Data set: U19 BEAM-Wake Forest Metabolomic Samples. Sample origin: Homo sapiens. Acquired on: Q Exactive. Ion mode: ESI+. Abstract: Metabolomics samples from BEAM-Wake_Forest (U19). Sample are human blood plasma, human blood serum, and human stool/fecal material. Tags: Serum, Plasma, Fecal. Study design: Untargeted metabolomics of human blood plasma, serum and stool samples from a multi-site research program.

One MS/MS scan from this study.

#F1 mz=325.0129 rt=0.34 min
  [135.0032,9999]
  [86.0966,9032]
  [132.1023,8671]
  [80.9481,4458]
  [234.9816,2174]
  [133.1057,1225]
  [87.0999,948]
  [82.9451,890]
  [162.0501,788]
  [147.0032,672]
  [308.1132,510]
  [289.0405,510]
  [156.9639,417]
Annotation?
Small ions: 86.0966 C5H12N+. Possible markers: 86.0966 (leucine or isoleucine immonium).
